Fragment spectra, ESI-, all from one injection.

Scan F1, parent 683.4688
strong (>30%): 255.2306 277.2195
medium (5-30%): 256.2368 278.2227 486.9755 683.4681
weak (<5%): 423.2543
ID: The ion is C38H68O8P-. This scan alone may not settle the call. Estimated probability 0.97. RT = 235 s Collision energy 20.

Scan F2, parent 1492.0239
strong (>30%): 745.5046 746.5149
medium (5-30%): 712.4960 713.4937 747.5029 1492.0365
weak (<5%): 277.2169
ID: Ion formula probably C80H149O20P2-. Another ion of the same compound would help confirm this. Much of the strong signal is not assigned to this ion. RT = 238 s Collision energy 20.

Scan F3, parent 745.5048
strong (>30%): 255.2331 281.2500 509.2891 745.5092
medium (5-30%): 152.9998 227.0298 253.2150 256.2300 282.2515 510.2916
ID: C40H74O10P-; most likely C40H75O10P as [M-H]-. No structure assigned. This scan alone may not settle the call. Estimated probability 0.82. RT = 239 s Collision energy 20.

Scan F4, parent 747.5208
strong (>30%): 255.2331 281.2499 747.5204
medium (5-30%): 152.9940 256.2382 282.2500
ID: Ion formula probably C40H76O10P-. RT = 243 s Collision energy 20.

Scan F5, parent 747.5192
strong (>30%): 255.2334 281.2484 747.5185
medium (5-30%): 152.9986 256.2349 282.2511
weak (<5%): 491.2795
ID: Fragment formulas: 491.2795 C24H44O8P-, 281.2484 C18H33O2-, 255.2334 C16H31O2-. Ion formula probably C40H76O10P-. RT = 244 s Collision energy 20.

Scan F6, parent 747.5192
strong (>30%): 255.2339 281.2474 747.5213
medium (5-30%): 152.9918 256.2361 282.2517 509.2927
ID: Ion formula probably C40H76O10P-. RT = 245 s Collision energy 20.

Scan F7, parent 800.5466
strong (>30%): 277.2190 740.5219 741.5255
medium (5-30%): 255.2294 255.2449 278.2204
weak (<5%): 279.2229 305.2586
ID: Losses from the precursor: C2H4O2 to 740.5219. C43H79NO10P-; most likely C42H78NO8P as [M+HCOO]-. No structure assigned. This scan alone may not settle the call. Estimated probability 0.92. RT = 245 s Collision energy 20.

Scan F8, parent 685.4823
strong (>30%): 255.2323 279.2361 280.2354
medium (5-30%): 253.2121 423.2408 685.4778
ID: The ion is C38H70O8P-. Another ion of the same compound would help confirm this. Much of the strong signal is not assigned to this ion. RT = 245 s Collision energy 20.

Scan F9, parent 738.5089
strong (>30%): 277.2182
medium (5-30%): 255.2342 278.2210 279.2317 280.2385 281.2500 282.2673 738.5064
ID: C41H73NO8P-; most likely C41H74NO8P as [M-H]-. No structure assigned. This scan alone may not settle the call. Estimated probability 0.92. RT = 245 s Collision energy 20.

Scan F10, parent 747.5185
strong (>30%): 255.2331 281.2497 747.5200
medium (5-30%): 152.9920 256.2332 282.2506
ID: Ion formula probably C40H76O10P-. RT = 246 s Collision energy 20.

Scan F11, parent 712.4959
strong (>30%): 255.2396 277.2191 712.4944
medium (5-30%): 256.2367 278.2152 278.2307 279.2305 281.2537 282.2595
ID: C39H71NO8P-; most likely C39H72NO8P as [M-H]-. No structure assigned. This scan alone may not settle the call. Estimated probability 0.93. RT = 246 s Collision energy 20.
Chance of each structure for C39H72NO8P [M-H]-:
  9% CCC=CCC=CCC=CCCCCCCCC(=O)OCC(O)COP(=O)(O)OCCNC(=O)CCCCCCCCCCCCCCC
  91% something else

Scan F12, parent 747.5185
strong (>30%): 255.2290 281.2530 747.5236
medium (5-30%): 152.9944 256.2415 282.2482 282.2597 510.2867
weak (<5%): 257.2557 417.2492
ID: The ion is C40H76O10P-. This scan alone may not settle the call. Much of the strong signal is not assigned to this ion. RT = 247 s Collision energy 20.

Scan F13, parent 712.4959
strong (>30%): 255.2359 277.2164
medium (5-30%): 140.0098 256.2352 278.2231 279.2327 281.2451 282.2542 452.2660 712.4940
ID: C39H71NO8P-; most likely C39H72NO8P as [M-H]-. No structure assigned. This scan alone may not settle the call. Estimated probability 0.93. RT = 247 s Collision energy 20.
Chance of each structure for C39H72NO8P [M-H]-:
  9% CCC=CCC=CCC=CCCCCCCCC(=O)OCC(O)COP(=O)(O)OCCNC(=O)CCCCCCCCCCCCCCC
  91% something else

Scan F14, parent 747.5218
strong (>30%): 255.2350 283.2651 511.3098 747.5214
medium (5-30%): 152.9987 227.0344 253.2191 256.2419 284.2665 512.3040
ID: The ion is C40H76O10P-. This scan alone may not settle the call. Estimated probability 0.93. RT = 256 s Collision energy 20.

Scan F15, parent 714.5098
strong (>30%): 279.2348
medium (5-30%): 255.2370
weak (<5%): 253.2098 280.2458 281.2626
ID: C39H73NO8P-; most likely C39H74NO8P as [M-H]-. No structure assigned. This scan alone may not settle the call. Estimated probability 0.92. RT = 258 s Collision energy 20.

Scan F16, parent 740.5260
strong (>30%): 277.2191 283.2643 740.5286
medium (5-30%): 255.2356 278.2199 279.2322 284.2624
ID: Main product ions: 283.2643 C18H35O2-, 279.2322 C18H31O2-, 277.2191 C18H29O2-. Tentatively the lipid PE 36:3 (C41H76NO8P, [M-H]-). Estimated probability 0.50. RT = 262 s Collision energy 20.

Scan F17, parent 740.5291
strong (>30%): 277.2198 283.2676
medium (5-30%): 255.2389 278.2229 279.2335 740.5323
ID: C41H75NO8P-; most likely C41H76NO8P as [M-H]-. No structure assigned. This scan alone may not settle the call. Estimated probability 0.93. RT = 264 s Collision energy 20.

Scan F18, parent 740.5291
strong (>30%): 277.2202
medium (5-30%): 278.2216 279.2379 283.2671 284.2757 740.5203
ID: The ion is C41H75NO8P-. This scan alone may not settle the call. RT = 265 s Collision energy 20.

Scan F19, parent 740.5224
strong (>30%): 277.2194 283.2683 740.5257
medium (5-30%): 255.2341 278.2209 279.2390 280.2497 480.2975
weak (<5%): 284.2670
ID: C41H75NO8P-; most likely C41H76NO8P as [M-H]-. No structure assigned. Class: Glycerophospholipids. This scan alone may not settle the call. Estimated probability 0.92. RT = 266 s Collision energy 20.

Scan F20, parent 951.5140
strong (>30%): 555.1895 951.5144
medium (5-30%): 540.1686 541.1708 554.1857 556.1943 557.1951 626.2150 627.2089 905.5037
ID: Losses from the precursor: CH2O2 to 905.5037. RT = 267 s Collision energy 20.

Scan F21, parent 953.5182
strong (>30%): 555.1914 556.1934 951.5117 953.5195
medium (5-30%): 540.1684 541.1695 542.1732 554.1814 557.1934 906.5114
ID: Unknown. RT = 267 s Collision energy 20.

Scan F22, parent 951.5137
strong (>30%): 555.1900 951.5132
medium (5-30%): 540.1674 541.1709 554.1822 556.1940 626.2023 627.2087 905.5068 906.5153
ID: Losses from the precursor: CH2O2 to 905.5068. RT = 268 s Collision energy 20.

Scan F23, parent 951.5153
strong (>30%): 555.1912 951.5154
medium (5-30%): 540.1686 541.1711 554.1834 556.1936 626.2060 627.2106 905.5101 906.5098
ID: Losses from the precursor: CH2O2 to 905.5101. RT = 270 s Collision energy 20.

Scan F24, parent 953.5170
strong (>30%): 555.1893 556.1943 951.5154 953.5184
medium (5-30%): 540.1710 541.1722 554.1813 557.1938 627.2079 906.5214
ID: Unknown. RT = 274 s Collision energy 20.

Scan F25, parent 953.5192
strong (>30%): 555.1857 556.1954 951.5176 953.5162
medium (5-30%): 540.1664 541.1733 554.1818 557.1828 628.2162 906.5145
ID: Not annotated. RT = 274 s Collision energy 20.

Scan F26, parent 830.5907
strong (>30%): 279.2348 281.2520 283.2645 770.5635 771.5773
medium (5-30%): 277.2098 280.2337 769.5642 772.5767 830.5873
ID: Losses from the precursor: C2H4O2 to 770.5635. The ion is C45H85NO10P-. Estimated probability 1.00. RT = 278 s Collision energy 20.

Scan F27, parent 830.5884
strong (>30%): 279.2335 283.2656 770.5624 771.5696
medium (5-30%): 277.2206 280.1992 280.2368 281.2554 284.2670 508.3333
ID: Losses from the precursor: C2H4O2 to 770.5624. The ion is C45H85NO10P-. This scan alone may not settle the call. Much of the strong signal is not assigned to this ion. RT = 279 s Collision energy 20.

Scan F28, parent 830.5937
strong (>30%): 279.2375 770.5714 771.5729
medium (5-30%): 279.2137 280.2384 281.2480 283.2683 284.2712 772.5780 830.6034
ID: Losses from the precursor: C2H4O2 to 770.5714. C45H85NO10P-; most likely C44H84NO8P as [M+HCOO]-. No structure assigned. RT = 282 s Collision energy 20.

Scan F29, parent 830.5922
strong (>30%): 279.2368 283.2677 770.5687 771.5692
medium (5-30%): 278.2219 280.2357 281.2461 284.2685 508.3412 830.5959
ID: Losses from the precursor: C2H4O2 to 770.5687. The ion is C45H85NO10P-. This scan alone may not settle the call. Much of the strong signal is not assigned to this ion. RT = 282 s Collision energy 20.

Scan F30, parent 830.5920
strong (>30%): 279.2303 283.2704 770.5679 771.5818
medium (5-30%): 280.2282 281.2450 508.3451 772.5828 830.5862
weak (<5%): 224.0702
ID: Losses from the precursor: C2H4O2 to 770.5679. The ion is C45H85NO10P-. RT = 283 s Collision energy 20.

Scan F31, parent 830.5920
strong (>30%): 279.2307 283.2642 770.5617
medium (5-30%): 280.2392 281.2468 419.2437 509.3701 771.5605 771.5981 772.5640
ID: Ion formula probably C45H85NO10P-. This scan alone may not settle the call. RT = 283 s Collision energy 20.

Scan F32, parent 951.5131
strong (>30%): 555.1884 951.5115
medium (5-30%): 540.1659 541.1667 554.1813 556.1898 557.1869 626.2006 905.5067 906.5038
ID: Losses from the precursor: CH2O2 to 905.5067. RT = 285 s Collision energy 20.

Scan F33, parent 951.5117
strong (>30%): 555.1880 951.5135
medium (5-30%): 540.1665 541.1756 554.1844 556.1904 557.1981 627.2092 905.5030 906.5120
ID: Losses from the precursor: CH2O2 to 905.5030. RT = 288 s Collision energy 20.

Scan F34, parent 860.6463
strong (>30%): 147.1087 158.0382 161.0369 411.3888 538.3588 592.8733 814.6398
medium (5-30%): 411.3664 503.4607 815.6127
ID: Losses from the precursor: CH2O2 to 814.6398. The ion is C47H90NO12-. This scan alone may not settle the call. Estimated probability 0.98. RT = 289 s Collision energy 20.

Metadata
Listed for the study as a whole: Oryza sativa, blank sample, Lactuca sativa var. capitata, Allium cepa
Instrument: Waters Xevo G2 Q-Tof
Run details: growth med: soil (promix and vermiculite); organism: Cucumis sativus; cultivar: Kyoshizuku; tissue: leaf, stem
Dataset: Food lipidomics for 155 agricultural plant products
